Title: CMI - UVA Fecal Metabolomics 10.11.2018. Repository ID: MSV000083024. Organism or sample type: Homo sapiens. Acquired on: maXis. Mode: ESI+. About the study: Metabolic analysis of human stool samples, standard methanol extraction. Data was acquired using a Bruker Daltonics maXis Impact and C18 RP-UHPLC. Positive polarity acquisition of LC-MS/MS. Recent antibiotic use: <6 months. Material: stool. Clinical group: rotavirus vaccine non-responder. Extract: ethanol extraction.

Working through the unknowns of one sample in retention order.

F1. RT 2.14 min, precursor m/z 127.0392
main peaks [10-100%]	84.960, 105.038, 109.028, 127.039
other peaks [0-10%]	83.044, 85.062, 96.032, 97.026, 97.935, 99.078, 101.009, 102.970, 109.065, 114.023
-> Tentative composition C6H7O3+. Much of the strong signal is not assigned to this ion.

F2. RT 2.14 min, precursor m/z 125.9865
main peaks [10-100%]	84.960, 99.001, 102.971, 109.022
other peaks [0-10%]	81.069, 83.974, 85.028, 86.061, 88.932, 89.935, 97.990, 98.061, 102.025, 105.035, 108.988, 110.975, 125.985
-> Reads as inorganic or metal-containing ion. A better scan would help confirm this.

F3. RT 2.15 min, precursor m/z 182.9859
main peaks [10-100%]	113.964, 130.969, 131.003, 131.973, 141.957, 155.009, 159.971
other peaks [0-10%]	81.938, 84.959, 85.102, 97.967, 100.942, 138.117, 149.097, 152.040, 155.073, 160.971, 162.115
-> Reads as inorganic or metal-containing ion.

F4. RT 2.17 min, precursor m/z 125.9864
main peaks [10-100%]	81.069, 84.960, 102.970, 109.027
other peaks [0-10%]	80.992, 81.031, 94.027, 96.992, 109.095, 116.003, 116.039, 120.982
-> Likely calcium adduct ion: CaC3H4NO2+.

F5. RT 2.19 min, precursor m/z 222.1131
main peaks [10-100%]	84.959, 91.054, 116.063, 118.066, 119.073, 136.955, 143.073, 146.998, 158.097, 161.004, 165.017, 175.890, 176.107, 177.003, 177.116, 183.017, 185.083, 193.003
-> Likely formula C12H15NO3 ([M+H]+, ion C12H16NO3+).
Peak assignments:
91.054 C7H7+
116.063 C9H8+•
118.066 C8H8N+
119.073 C8H9N+•
143.073 C10H9N+•
158.097 C11H12N+ loss of CH2O2 + H2O
176.107 C11H14NO+ loss of CH2O2
177.116 C11H15NO+•

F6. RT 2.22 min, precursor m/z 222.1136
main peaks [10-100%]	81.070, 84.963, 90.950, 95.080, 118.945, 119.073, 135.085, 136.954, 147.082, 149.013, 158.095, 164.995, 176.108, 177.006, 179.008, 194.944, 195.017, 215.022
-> Likely formula C12H15NO3 ([M+H]+, ion C12H16NO3+). Much of the strong signal is not assigned to this ion.

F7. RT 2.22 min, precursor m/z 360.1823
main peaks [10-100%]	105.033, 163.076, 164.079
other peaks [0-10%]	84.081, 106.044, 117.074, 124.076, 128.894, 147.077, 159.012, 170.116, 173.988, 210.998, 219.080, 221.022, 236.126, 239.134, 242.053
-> Composition C20H26NO5+; not identified further. A better scan would help confirm this.
Peak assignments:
84.081 C5H10N+
105.033 C7H5O+
124.076 C7H10NO+
163.076 C10H11O2+

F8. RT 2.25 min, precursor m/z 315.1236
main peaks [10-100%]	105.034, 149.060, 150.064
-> [M+H]+ of C18H18O5, probably Diethylene glycol dibenzoate, O=C(OCCOCCOC(=O)c1ccccc1)c1ccccc1.
Chance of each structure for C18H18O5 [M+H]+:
0.84 Diethylene glycol dibenzoate, O=C(OCCOCCOC(=O)c1ccccc1)c1ccccc1
0.16 other
Peak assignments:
105.034 C7H5O+ benzoyl
149.060 C9H9O2+

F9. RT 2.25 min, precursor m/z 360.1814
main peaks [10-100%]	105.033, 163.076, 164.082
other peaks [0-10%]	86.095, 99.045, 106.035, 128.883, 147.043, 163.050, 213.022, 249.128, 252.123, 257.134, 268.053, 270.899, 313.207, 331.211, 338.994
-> Composition C20H26NO5+; not identified further. A better scan would help confirm this.
Peak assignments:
99.045 C5H7O2+
163.076 C10H11O2+
249.128 C18H17O+
252.123 C13H18NO4+

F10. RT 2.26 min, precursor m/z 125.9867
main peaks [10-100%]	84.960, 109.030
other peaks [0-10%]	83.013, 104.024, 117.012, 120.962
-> Reads as inorganic or metal-containing ion.

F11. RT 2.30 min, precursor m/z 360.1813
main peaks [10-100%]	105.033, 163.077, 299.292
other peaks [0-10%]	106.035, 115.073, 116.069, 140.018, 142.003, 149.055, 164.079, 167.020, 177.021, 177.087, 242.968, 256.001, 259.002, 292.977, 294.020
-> Composition C20H26NO5+; not identified further. A better scan would help confirm this. Much of the strong signal is not assigned to this ion.

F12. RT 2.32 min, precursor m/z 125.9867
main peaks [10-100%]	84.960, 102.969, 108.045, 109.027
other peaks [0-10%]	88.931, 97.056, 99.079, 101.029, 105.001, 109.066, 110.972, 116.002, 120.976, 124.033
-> Likely calcium adduct ion: CaC3H4NO2+.

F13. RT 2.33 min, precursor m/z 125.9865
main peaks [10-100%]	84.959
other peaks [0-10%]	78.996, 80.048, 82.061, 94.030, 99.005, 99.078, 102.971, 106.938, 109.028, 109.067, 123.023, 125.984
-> Reads as inorganic or metal-containing ion. A better scan would help confirm this.

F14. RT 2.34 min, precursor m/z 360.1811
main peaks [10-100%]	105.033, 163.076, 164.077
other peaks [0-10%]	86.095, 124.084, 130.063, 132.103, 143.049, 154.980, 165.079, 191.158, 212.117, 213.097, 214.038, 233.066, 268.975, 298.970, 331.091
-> Composition C20H26NO5+; not identified further. A better scan would help confirm this.
Peak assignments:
105.033 C7H5O+
132.103 C6H14NO2+
163.076 C10H11O2+

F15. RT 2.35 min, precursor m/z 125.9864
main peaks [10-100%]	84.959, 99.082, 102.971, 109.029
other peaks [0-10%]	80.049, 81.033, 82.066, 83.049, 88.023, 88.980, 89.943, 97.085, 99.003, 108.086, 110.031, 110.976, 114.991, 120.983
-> Reads as inorganic or metal-containing ion.

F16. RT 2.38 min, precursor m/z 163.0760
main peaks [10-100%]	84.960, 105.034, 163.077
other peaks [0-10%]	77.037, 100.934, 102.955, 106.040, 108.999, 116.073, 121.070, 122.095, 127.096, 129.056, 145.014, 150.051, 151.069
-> Likely formula C10H10O2 ([M+H]+, ion C10H11O2+).
Chance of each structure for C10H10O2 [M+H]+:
0.22 Benzoylacetone, CC(=O)CC(=O)c1ccccc1
0.21 6-(furan-2-yl)hex-5-yn-2-one, CC(=O)CCC#Cc1ccco1
0.18 1-(7-methoxycyclohepta-1,3,4,6-tetraen-1-yl)ethanone, COC1=CC=C=CC=C1C(C)=O
0.39 other
Peak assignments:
105.034 C7H5O+ loss of C3H6O
163.077 C10H11O2+ (precursor)

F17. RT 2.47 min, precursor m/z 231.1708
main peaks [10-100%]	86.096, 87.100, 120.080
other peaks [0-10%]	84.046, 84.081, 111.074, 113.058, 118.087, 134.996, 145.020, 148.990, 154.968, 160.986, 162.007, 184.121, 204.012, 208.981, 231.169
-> Likely formula C11H22N2O3 ([M+H]+, ion C11H23N2O3+). Likely class: Carboxylic acids and derivatives.
Peak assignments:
84.081 C5H10N+
86.096 C5H12N+
118.087 C5H12NO2+
120.080 C8H10N+
231.169 C11H23N2O3+ (precursor)

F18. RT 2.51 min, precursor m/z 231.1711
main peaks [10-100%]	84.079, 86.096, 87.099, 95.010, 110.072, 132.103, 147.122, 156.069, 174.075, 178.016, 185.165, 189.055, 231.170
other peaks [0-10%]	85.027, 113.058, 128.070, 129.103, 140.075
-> Likely formula C11H22N2O3 ([M+H]+, ion C11H23N2O3+). Likely class: Carboxylic acids and derivatives.
Peak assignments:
86.096 C5H12N+
129.103 C6H13N2O+
185.165 C10H21N2O+ loss of CH2O2
231.170 C11H23N2O3+ (precursor)

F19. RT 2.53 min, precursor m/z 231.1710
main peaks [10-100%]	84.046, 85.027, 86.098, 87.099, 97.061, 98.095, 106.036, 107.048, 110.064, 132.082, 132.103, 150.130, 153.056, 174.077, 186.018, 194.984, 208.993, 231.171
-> Tentative composition C11H23N2O3+.

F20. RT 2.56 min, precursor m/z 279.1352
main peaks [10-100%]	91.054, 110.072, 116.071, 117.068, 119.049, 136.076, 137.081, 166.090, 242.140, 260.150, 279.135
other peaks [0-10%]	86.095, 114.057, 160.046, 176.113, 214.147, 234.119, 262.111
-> Likely tyrosyl-proline, NC(Cc1ccc(O)cc1)C(=O)N1CCCC1C(=O)O or a close isomer (C14H18N2O4, [M+H]+). Likely class: Carboxylic acids and derivatives.
Chance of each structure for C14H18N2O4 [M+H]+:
0.45 tyrosyl-proline, NC(Cc1ccc(O)cc1)C(=O)N1CCCC1C(=O)O
0.55 other
Peak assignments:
91.054 C7H7+
116.071 C5H10NO2+
119.049 C8H7O+
136.076 C8H10NO+
279.135 C14H19N2O4+ (precursor)

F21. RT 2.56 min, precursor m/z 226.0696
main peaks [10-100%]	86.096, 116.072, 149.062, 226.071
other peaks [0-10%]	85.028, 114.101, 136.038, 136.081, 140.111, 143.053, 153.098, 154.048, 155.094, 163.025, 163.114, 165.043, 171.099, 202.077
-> Low-mass fragments fit 86.096 C5H12N+, 85.028 C4H5O2+. Possible markers: 86.096 (leucine or isoleucine immonium). No formula scored well. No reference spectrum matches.

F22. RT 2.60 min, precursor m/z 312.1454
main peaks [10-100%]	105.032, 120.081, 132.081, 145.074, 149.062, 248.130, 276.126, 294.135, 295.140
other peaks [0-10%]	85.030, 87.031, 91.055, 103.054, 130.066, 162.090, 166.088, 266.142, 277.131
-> Likely formula C15H21NO6 ([M+H]+, ion C15H22NO6+). A better scan would help confirm this.
Chance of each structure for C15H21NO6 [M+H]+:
0.13 CC1OC(O)(CNC(Cc2ccccc2)C(=O)O)C(O)C1O (in silico)
0.03 CC1OC(O)C(NC(Cc2ccccc2)C(=O)O)C(O)C1O (in silico)
0.84 other
Peak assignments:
91.055 C7H7+
103.054 C8H7+
120.081 C8H10N+
132.081 C9H10N+
294.135 C15H20NO5+ loss of H2O

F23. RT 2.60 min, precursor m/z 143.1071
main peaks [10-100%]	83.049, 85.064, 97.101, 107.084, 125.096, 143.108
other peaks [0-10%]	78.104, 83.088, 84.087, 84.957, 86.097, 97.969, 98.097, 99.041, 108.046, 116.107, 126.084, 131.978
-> Losses from the precursor: H2O to 125.096, CH2O2 to 97.101. Low-mass fragments fit 125.096 C8H13O+, 98.097 C6H12N+, 97.101 C7H13+, 86.097 C5H12N+, 83.049 C5H7O+. No formula scored well. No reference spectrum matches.

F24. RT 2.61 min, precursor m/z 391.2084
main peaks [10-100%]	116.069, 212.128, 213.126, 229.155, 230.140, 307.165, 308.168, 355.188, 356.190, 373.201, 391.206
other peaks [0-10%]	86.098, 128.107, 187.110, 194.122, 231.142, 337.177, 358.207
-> Likely formula C17H30N2O8 ([M+H]+, ion C17H31N2O8+). A better scan would help confirm this.
Peak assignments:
128.107 C7H14NO+
212.128 C11H18NO3+
229.155 C11H21N2O3+
307.165 C16H23N2O4+ loss of CH8O4
337.177 C17H25N2O5+ loss of 3 H2O
355.188 C17H27N2O6+ loss of 2 H2O
391.206 C17H31N2O8+ (precursor)

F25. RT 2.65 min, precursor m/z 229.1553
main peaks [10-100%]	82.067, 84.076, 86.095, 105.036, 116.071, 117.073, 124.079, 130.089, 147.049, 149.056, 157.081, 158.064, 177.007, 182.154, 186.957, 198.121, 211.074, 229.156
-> Tentative composition C11H21N2O3+. Much of the strong signal is not assigned to this ion.
